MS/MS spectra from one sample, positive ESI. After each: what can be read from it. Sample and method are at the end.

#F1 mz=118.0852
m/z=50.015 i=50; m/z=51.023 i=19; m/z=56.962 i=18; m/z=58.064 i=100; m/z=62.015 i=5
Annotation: Mass differences fit C2H4O2 to 58.064. Ion formula probably C5H12NO2+. Estimated probability 0.86. Retention 1.4 min.

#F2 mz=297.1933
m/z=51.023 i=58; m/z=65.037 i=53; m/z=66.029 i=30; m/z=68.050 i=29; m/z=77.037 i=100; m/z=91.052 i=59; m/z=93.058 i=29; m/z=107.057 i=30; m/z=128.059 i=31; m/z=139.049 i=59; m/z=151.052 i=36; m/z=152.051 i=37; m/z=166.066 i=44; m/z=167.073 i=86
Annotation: Ion C19H25N2O+, likely [M+H]+ of C19H24N2O; structure open. A better scan would help confirm this. Estimated probability 0.76. Retention 1.7 min.
Candidates for C19H24N2O [M+H]+, with the chance of each: Cinchotine, CCC1CN2CCC1CC2C(O)c1ccnc2ccccc12 (0.20); CCC1CN(C)CC2Cc3c([nH]c4ccccc34)C(=O)CC12 (0.04); something else (0.76)

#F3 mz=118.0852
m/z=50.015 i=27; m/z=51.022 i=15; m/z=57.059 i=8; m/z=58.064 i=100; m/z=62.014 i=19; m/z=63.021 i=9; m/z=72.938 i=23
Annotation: Mass differences fit C2H4O2 to 58.064. Ion formula probably C5H12NO2+. Estimated probability 0.84. Retention 1.4 min.

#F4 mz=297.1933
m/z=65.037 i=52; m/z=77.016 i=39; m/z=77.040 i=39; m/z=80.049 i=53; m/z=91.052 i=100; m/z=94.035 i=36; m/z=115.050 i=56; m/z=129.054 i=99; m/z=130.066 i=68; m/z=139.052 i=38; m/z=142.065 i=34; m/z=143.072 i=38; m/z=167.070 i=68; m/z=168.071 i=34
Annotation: Ion formula probably C19H25N2O+. Some main peaks are unassigned, so the spectrum may be mixed. Retention 1.7 min.

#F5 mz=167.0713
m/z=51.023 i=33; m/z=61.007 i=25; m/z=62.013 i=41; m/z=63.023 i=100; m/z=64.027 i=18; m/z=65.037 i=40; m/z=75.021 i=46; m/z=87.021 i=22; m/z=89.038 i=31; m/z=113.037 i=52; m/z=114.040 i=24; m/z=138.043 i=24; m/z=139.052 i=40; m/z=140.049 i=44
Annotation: By mass alone: 63.023 C5H3+. Ranked ion formulas (unconfirmed): C9H11O3+ (score 0.33, explains 50%). Retention 1.8 min.

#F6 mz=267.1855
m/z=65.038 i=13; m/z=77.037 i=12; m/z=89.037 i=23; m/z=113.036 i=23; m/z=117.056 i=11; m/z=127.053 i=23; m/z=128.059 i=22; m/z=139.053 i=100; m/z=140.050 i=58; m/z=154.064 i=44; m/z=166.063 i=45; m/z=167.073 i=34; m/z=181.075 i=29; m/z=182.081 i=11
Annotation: Reads as calcium adduct ion (CaC14H29NO+). Estimated probability 0.55. Retention 1.8 min.

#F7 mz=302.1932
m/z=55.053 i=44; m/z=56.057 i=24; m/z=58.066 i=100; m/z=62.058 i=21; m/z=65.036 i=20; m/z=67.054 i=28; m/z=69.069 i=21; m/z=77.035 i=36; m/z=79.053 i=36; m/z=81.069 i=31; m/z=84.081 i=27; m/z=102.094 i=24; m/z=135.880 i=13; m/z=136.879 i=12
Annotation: Ion formula probably C15H28NO5+. A better scan would help confirm this. Estimated probability 0.71. Retention 0.8 min.
Candidates for C15H27NO5 [M+H]+, with the chance of each: CC1(C)CC(OC(=O)CCC(=O)O)CC(C)(C)N1CCO (0.13); CCON1C(C)(C)CC(OC(=O)CCC(=O)O)CC1(C)C (0.11); CC(O)N1C(C)(C)CC(OC(=O)CCC(=O)O)CC1(C)C (0.07); 2-(2,2,6,6-tetramethylpiperidin-4-yl)oxyhexanedioic acid, CC1(C)CC(OC(CCCC(=O)O)C(=O)O)CC(C)(C)N1 (0.04); something else (0.65)

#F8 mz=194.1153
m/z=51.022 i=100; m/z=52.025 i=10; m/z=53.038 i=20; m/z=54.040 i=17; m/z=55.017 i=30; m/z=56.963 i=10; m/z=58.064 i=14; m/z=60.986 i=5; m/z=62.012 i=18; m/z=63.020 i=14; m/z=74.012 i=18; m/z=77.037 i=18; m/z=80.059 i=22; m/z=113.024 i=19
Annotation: Ion formula probably C11H16NO2+. Estimated probability 0.79. Retention 0.9 min.

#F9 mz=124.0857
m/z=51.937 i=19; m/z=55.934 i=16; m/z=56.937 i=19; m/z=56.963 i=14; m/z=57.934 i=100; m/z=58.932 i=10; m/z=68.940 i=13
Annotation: Likely inorganic or metal-containing ion. Estimated probability 0.80. Retention 1.4 min.

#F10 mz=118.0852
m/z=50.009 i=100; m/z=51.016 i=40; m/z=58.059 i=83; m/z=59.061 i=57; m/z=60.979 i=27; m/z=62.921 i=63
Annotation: Ion formula probably C5H12NO2+. Some main peaks are unassigned, so the spectrum may be mixed. Retention 1.2 min.

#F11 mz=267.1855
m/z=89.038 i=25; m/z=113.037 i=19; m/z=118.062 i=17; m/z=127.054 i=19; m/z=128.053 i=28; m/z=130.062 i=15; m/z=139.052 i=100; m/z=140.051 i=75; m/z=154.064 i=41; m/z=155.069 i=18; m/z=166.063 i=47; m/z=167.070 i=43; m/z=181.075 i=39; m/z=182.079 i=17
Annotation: Reads as calcium adduct ion (CaC14H29NO+). Estimated probability 0.55. Retention 1.8 min.

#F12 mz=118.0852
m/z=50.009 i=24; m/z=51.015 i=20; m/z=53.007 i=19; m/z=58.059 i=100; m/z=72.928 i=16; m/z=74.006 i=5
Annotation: Ion formula probably C5H12NO2+. Some main peaks are unassigned, so the spectrum may be mixed. Retention 1.2 min.

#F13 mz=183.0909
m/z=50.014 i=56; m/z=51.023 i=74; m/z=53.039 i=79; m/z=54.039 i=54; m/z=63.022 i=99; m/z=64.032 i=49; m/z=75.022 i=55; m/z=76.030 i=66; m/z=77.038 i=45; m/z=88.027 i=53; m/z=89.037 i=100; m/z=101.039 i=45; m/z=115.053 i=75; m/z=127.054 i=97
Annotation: Ion C12H11N2+, likely [M+H]+ of C12H10N2; structure open. A better scan would help confirm this. Estimated probability 0.92. Retention 1.8 min.
Candidates for C12H10N2 [M+H]+, with the chance of each: 5,10-dihydrophenazine, c1ccc2c(c1)Nc1ccccc1N2 (0.07); 9H-carbazol-3-amine, Nc1ccc2[nH]c3ccccc3c2c1 (0.05); something else (0.88)

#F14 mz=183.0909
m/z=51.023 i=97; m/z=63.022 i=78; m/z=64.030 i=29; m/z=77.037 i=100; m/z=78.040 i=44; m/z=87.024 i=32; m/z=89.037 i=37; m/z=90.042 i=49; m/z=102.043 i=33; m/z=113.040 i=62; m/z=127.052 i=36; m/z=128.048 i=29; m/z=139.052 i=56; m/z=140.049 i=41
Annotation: Ion formula C12H11N2+; adduct and structure open. A better scan would help confirm this. Some main peaks are unassigned, so the spectrum may be mixed. Retention 1.8 min.

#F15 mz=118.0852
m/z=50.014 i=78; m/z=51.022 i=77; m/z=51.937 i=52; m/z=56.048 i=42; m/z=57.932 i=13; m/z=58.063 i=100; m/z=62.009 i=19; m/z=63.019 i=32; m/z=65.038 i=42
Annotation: Ion formula C5H12NO2+; adduct and structure open. A better scan would help confirm this. Estimated probability 0.96. Retention 1.7 min.

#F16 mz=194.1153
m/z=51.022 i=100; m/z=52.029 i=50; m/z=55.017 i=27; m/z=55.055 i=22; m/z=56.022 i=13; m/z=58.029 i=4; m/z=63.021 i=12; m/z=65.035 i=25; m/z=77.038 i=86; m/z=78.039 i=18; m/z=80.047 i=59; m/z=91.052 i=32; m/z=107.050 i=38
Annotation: Peaks explained: 107.050 C7H7O+, 77.038 C6H5+, 55.055 C4H7+, 55.017 C3H3O+, 51.022 C4H3+. Ion formula probably C11H16NO2+. Estimated probability 0.79. Retention 1.0 min.

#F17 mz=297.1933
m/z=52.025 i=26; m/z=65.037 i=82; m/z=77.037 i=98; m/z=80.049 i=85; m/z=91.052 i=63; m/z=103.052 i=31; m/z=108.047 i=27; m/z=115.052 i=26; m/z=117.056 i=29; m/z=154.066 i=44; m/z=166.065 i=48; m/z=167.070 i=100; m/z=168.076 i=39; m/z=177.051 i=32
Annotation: Ion formula C19H25N2O+; adduct and structure open. A better scan would help confirm this. Some main peaks are unassigned, so the spectrum may be mixed. Retention 1.7 min.

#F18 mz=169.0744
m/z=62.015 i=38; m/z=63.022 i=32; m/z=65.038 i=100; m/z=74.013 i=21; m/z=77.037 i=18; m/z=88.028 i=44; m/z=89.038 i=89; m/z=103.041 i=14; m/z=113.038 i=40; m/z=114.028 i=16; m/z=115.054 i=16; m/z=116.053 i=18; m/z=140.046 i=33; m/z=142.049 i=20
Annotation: Tentatively Norharman, c1ccc2c(c1)[nH]c1cnccc12 (C11H8N2, [M+H]+). Estimated probability 0.51. Retention 1.2 min.
Candidates for C11H8N2 [M+H]+, with the chance of each: Norharman, c1ccc2c(c1)[nH]c1cnccc12 (0.51); C1=Cc2c[nH]c3cccc(c23)C=N1 (0.04); something else (0.45)

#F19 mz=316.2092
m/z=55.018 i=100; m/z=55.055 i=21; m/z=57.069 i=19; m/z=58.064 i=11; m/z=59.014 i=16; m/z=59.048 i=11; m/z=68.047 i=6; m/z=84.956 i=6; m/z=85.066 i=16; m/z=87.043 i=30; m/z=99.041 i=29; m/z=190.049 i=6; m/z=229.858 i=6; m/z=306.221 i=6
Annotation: Fragments: 87.043 C4H7O2+, 59.048 C3H7O+, 58.064 C3H8N+, 57.069 C4H9+, 55.055 C4H7+, 55.018 C3H3O+. Ion formula probably C16H30NO5+. Estimated probability 0.51. Retention 1.0 min.

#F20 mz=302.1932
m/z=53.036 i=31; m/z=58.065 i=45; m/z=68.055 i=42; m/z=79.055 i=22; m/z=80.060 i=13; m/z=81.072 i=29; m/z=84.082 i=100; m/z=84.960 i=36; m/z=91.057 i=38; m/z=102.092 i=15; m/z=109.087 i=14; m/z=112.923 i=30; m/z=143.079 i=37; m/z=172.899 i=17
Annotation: Ion formula probably C15H28NO5+. A better scan would help confirm this. Some main peaks are unassigned, so the spectrum may be mixed. Retention 0.8 min.

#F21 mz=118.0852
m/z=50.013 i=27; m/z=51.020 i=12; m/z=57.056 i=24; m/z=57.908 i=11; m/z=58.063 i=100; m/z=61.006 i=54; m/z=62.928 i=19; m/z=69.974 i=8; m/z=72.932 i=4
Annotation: Mass differences fit C2H4O2 to 58.063. Ion formula probably C5H12NO2+. Estimated probability 0.85. Retention 1.5 min.

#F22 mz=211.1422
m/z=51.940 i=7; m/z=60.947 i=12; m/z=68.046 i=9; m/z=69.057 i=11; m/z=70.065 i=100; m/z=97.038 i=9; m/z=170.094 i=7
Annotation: Tentatively Cyclo(proline-leucine), CC(C)CC1NC(=O)C2CCCN2C1=O or a related isomer (C11H18N2O2, [M+H]+). A better scan would help confirm this. Estimated probability 0.54. Retention 1.3 min.
Candidates for C11H18N2O2 [M+H]+, with the chance of each: Cyclo(proline-leucine), CC(C)CC1NC(=O)C2CCCN2C1=O (0.54); something else (0.46)

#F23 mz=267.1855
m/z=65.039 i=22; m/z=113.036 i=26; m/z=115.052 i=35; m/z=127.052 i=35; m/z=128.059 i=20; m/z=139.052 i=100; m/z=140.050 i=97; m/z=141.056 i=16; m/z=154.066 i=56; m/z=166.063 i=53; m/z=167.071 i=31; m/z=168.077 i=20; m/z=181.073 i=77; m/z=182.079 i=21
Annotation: Reads as calcium adduct ion (CaC14H29NO+). Estimated probability 0.55. Retention 1.7 min.

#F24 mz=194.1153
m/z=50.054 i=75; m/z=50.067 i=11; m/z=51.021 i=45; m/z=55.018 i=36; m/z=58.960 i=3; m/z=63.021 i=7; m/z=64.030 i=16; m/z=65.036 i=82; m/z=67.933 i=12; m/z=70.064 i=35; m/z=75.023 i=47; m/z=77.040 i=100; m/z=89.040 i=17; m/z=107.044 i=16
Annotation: Peaks explained: 77.040 C6H5+, 70.064 C4H8N+, 55.018 C3H3O+, 51.021 C4H3+. Ion formula probably C11H16NO2+. Estimated probability 0.73. Retention 1.0 min.

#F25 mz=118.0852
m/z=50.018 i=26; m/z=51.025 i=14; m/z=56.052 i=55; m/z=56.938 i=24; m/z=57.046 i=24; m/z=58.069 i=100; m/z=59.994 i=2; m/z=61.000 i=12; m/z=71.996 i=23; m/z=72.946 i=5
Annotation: Ion formula probably C5H12NO2+. Some main peaks are unassigned, so the spectrum may be mixed. Retention 1.3 min.

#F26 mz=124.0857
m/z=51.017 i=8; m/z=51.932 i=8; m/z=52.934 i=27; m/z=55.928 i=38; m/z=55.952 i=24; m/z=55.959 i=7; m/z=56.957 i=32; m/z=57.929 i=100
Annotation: Likely inorganic or metal-containing ion. A better scan would help confirm this. Estimated probability 0.68. Retention 1.2 min.

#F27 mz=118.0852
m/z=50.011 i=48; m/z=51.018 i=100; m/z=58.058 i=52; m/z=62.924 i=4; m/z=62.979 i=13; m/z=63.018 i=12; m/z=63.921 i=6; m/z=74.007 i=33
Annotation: Ion formula C5H12NO2+; adduct and structure open. A better scan would help confirm this. Some main peaks are unassigned, so the spectrum may be mixed. Retention 1.5 min.

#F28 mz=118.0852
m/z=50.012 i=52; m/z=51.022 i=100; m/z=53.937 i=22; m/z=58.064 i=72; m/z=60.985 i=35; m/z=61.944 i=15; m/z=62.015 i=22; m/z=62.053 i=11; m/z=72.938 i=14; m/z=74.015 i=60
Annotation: Mass differences fit C2H4O2 to 58.064. Ion formula C5H12NO2+; adduct and structure open. A better scan would help confirm this. Some main peaks are unassigned, so the spectrum may be mixed. Retention 1.1 min.

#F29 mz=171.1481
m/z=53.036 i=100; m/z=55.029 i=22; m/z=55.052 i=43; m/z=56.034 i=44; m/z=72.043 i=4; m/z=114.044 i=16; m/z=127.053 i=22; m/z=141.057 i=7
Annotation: Ion formula C9H19N2O+; adduct and structure open. A better scan would help confirm this. Some main peaks are unassigned, so the spectrum may be mixed. Retention 1.6 min.

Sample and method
Organism: Antarctic bacteria
Mass spectrometer: Agilent QTOF
Preparation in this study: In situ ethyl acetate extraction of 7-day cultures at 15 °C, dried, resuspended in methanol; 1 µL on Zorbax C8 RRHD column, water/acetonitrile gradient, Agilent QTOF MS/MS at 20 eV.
Treatment: lipopolysaccharide (LPS)
Medium: ES
Title: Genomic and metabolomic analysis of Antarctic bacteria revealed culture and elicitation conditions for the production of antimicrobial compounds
Keywords: Metabolome, Antarctic, Bacteria
